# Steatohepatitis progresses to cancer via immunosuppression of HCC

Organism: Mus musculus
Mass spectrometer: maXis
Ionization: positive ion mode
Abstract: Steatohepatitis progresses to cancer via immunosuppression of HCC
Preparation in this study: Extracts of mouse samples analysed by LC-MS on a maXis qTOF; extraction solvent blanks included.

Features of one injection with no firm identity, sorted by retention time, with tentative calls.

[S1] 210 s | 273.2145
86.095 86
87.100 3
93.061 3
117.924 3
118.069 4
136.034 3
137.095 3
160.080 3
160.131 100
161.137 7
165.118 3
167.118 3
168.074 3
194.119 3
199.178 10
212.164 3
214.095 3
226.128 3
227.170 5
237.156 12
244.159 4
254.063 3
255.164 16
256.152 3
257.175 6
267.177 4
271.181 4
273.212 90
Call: C14H29N2O3+; most likely C14H28N2O3 as [M+H]+. No structure assigned. This scan alone may not settle the call.
Fragment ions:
- 273.212: C14H29N2O3+ (precursor)
- 199.178: C11H23N2O+
- 160.131: C8H18NO2+
- 86.095: C5H12N+

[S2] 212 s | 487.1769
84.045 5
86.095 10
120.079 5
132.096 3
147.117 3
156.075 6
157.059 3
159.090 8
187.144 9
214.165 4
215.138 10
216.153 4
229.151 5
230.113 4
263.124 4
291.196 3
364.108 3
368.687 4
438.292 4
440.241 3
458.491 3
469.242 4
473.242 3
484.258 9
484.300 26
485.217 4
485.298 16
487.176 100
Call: Fragments with one fitting formula: 86.095 C5H12N+, 84.045 C4H6NO+. Possible markers: 86.095 (leucine or isoleucine immonium), 84.045 (glutamate or glutamine fragment).

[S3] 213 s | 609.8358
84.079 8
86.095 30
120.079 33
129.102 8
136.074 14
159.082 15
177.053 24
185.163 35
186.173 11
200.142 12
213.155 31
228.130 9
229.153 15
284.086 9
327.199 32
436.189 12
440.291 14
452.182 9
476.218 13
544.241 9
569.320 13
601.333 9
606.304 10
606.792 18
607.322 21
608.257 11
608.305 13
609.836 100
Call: Fragments with one fitting formula: 129.102 C6H13N2O+, 86.095 C5H12N+, 84.079 C5H10N+. Possible markers: 86.095 (leucine or isoleucine immonium), 84.079 (lysine or pipecolate immonium).

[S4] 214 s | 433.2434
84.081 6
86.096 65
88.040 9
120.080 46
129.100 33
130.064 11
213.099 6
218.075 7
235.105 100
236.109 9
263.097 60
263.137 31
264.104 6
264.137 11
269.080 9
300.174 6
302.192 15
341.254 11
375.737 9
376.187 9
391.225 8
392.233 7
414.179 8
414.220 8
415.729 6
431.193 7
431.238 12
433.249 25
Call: Fragments with one fitting formula: 130.064 C9H8N+, 120.080 C8H10N+, 86.096 C5H12N+, 84.081 C5H10N+. Possible markers: 120.080 (phenylalanine immonium), 86.096 (leucine or isoleucine immonium).

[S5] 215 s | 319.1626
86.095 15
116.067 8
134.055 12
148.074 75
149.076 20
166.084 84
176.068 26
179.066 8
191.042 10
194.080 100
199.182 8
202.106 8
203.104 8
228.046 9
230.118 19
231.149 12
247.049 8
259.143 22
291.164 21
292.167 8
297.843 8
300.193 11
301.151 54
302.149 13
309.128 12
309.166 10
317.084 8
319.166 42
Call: C17H23N2O4+; most likely C17H22N2O4 as [M+H]+. No structure assigned. This scan alone may not settle the call.
Fragment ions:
- 319.166: C17H23N2O4+ (precursor)
- 301.151: C17H21N2O3+
- 259.143: C15H19N2O2+
- 231.149: C14H19N2O+
- 203.104: C13H15O2+
- 202.106: C9H16NO4+
- 194.080: C10H12NO3+
- 191.042: C9H7N2O3+
- 176.068: C10H10NO2+
- 166.084: C9H12NO2+
- 148.074: C9H10NO+
- 86.095: C5H12N+
Ranked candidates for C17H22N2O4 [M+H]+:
- CCc1c(Cc2[nH]c(C(=O)O)c(C)c2CC)[nH]c(C(=O)O)c1C (0.17)
- something else (0.83)

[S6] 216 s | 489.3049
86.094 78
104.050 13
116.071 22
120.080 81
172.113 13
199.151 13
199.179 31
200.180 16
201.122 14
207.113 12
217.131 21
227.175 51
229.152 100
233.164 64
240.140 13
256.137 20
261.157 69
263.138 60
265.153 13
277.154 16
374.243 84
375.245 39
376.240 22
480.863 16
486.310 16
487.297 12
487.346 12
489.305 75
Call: Best ion formula, uncertain: C26H41N4O5+.
Fragment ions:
- 489.305: C26H41N4O5+ (precursor)
- 277.154: C15H21N2O3+
- 265.153: C14H21N2O3+
- 261.157: C15H21N2O2+
- 233.164: C14H21N2O+
- 229.152: C11H21N2O3+
- 227.175: C12H23N2O2+
- 217.131: C13H17N2O+
- 207.113: C16H15+
- 201.122: C9H17N2O3+
- 199.179: C11H23N2O+
- 120.080: C8H10N+
- 86.094: C5H12N+

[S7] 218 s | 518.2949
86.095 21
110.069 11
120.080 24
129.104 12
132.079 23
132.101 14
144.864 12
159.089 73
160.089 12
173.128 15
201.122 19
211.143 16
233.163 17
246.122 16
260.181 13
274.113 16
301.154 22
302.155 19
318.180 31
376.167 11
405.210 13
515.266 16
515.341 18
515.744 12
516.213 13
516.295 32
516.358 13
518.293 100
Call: Best ion formula, uncertain: C26H40N5O6+.
Fragment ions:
- 518.293: C26H40N5O6+ (precursor)
- 405.210: C20H29N4O5+
- 274.113: C9H16N5O5+
- 246.122: C13H16N3O2+
- 233.163: C14H21N2O+
- 211.143: C11H19N2O2+
- 201.122: C9H17N2O3+
- 173.128: C8H17N2O2+
- 159.089: C10H11N2+
- 132.101: C6H14NO2+
- 132.079: C9H10N+
- 120.080: C8H10N+
- 110.069: C5H8N3+
- 86.095: C5H12N+

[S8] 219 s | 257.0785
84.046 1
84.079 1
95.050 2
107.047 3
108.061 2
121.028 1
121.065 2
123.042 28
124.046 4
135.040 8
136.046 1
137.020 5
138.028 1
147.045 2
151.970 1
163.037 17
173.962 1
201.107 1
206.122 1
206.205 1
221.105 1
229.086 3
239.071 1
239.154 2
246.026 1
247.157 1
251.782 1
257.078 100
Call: [M+H]+ of C15H12O4; a weak lead is Dihydrodaidzein, O=C1c2ccc(O)cc2OCC1c1ccc(O)cc1 or something close to it. This scan alone may not settle the call.
Fragment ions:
- 257.078: C15H13O4+ (precursor)
- 163.037: C9H7O3+
- 123.042: C7H7O2+
- 121.028: C7H5O2+
- 107.047: C7H7O+
Ranked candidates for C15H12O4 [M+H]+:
- Dihydrodaidzein, O=C1c2ccc(O)cc2OCC1c1ccc(O)cc1 (0.35)
- 6-hydroxy-3-(4-hydroxyphenyl)-2,3-dihydrochromen-4-one, O=C1c2cc(O)ccc2OCC1c1ccc(O)cc1 (0.07)
- 4,6-dihydroxy-3-(4-hydroxyphenyl)-2,3-dihydroinden-1-one, O=C1CC(c2ccc(O)cc2)c2c(O)cc(O)cc21 (0.04)
- something else (0.54)

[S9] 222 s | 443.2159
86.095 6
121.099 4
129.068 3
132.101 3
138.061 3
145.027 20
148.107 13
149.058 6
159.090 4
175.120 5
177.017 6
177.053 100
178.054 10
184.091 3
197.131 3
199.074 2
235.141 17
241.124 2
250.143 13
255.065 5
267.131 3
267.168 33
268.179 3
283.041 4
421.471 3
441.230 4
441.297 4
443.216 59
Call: Best ion formula, uncertain: C24H31N2O6+. This scan alone may not settle the call.
Fragment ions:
- 443.216: C24H31N2O6+ (precursor)
- 267.168: C14H23N2O3+
- 255.065: C15H11O4+
- 250.143: C14H20NO3+
- 235.141: C13H19N2O2+
- 177.053: C10H9O3+
- 177.017: C9H5O4+
- 175.120: C11H15N2+
- 149.058: C9H9O2+
- 145.027: C9H5O2+
- 121.099: C9H13+
- 86.095: C5H12N+

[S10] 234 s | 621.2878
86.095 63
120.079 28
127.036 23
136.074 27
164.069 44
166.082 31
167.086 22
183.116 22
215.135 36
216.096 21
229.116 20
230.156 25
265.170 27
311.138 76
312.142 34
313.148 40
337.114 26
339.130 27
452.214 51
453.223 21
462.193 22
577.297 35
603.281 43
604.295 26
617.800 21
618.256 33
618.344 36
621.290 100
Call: C33H41N4O8+; most likely C33H40N4O8 as [M+H]+. No structure assigned. Class: Tetrapyrroles and derivatives. This scan alone may not settle the call.
Fragment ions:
- 621.290: C33H41N4O8+ (precursor)
- 577.297: C32H41N4O6+
- 339.130: C19H19N2O4+
- 313.148: C13H21N4O5+
- 229.116: C10H17N2O4+
- 216.096: C8H14N3O4+
- 183.116: C14H15+
- 164.069: C9H10NO2+
- 136.074: C8H10NO+
- 120.079: C8H10N+
- 86.095: C5H12N+

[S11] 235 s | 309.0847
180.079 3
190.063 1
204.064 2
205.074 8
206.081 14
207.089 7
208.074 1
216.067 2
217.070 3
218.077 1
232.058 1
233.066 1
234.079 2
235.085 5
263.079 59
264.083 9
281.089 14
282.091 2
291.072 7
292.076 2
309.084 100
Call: Likely Flazin, O=C(O)c1cc2c([nH]c3ccccc32)c(-c2ccc(CO)o2)n1 (C17H12N2O4, [M+H]+). Class: Harmala alkaloids.
Fragment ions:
- 309.084: C17H13N2O4+ (precursor)
- 291.072: C17H11N2O3+
- 281.089: C16H13N2O3+
- 263.079: C16H11N2O2+
- 235.085: C15H11N2O+
- 207.089: C14H11N2+
- 205.074: C14H9N2+
- 180.079: C13H10N+
Ranked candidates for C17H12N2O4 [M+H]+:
- Flazin, O=C(O)c1cc2c([nH]c3ccccc32)c(-c2ccc(CO)o2)n1 (0.81)
- something else (0.19)

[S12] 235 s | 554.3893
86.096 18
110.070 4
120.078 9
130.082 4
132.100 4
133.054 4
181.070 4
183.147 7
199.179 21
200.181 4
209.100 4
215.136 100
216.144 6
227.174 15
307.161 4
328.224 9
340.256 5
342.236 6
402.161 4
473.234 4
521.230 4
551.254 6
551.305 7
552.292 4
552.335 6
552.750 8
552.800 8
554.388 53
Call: C28H52N5O6+; most likely C28H51N5O6 as [M+H]+. No structure assigned.
Fragment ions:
- 554.388: C28H52N5O6+ (precursor)
- 342.236: C17H32N3O4+
- 340.256: C18H34N3O3+
- 307.161: C16H23N2O4+
- 227.174: C12H23N2O2+
- 216.144: C8H18N5O2+
- 215.136: C10H19N2O3+
- 199.179: C11H23N2O+
- 183.147: C10H19N2O+
- 120.078: C8H10N+
- 86.096: C5H12N+
Ranked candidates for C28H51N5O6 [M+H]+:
- CCC(C)C(NC(=O)C(N)CC(C)C)C(=O)NC(C(=O)N1CCCC1C(=O)NC(C(=O)O)C(C)C)C(C)CC (in silico) (0.08)
- CCC(C)C(NC(=O)C(CC(C)C)NC(=O)C(N)CC(C)C)C(=O)N1CCCC1C(=O)NC(C(=O)O)C(C)C (in silico) (0.07)
- something else (0.85)

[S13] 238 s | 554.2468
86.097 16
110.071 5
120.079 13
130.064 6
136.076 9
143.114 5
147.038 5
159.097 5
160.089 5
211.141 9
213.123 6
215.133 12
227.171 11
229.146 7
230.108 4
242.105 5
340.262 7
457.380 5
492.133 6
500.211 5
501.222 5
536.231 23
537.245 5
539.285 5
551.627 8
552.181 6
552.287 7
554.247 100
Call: Neutral losses: H2O to 536.231, 3 H2O to 500.211. Fragments with one fitting formula: 130.064 C9H8N+, 86.097 C5H12N+. Possible markers: 130.064 (indole methylene), 86.097 (leucine or isoleucine immonium).

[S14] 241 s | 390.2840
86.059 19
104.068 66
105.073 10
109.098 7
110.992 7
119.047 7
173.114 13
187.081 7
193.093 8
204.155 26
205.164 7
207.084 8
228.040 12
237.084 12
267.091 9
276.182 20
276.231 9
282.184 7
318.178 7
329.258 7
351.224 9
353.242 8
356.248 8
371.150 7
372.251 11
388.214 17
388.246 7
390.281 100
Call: Fragments with one fitting formula: 86.059 C4H8NO+.

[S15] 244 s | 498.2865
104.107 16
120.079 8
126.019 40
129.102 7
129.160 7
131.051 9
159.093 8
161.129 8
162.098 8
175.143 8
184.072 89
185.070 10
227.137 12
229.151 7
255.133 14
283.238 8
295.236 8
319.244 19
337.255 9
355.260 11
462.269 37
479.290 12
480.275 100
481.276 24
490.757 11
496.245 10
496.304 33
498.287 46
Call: Neutral losses: H2O to 480.275. Fragments with one fitting formula: 126.019 C5H4NO3+, 120.079 C8H10N+, 104.107 C5H14NO+. Possible markers: 104.107 (choline).

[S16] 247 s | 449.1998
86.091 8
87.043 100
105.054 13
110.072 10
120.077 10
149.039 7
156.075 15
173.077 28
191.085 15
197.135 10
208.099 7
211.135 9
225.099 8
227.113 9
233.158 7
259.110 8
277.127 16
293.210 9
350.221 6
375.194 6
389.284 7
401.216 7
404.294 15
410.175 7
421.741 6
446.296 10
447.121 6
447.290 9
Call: C20H33O11+; most likely C20H32O11 as [M+H]+. No structure assigned. Class: Carboxylic acids and derivatives.
Fragment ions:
- 293.210: C18H29O3+
- 277.127: C12H21O7+
- 191.085: C15H11+
- 105.054: C4H9O3+
- 87.043: C4H7O2+
Ranked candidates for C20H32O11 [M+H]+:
- CC(O)CC(=O)OC(C)CC(=O)OC(C)CC(=O)OC(C)CC(=O)OC(C)CC(=O)O (0.43)
- something else (0.57)

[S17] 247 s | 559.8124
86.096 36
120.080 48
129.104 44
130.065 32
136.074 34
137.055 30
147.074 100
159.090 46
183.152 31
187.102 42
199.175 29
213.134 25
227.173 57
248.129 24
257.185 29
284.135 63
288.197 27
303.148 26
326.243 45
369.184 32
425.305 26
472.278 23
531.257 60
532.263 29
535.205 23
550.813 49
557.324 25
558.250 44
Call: Fragments with one fitting formula: 147.074 C5H11N2O3+, 120.080 C8H10N+, 86.096 C5H12N+. Possible markers: 120.080 (phenylalanine immonium).

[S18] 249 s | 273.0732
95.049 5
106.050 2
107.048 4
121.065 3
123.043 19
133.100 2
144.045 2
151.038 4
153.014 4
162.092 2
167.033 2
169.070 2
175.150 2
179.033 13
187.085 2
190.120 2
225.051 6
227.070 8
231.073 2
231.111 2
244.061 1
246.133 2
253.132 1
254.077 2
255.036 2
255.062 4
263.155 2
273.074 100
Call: C15H13O5+; most likely C15H12O5 as [M+H]+. No structure assigned.
Fragment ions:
- 273.074: C15H13O5+ (precursor)
- 255.062: C15H11O4+
- 227.070: C14H11O3+
- 225.051: C14H9O3+
- 179.033: C9H7O4+
- 167.033: C8H7O4+
- 151.038: C8H7O3+
- 123.043: C7H7O2+
- 107.048: C7H7O+
- 95.049: C6H7O+

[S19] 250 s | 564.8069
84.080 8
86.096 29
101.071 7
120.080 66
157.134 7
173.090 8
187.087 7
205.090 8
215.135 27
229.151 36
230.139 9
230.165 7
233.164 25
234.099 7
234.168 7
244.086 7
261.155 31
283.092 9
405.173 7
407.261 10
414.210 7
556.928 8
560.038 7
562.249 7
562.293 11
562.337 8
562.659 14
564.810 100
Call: Fragments with one fitting formula: 120.080 C8H10N+, 101.071 C4H9N2O+, 86.096 C5H12N+, 84.080 C5H10N+. Possible markers: 120.080 (phenylalanine immonium), 86.096 (leucine or isoleucine immonium).
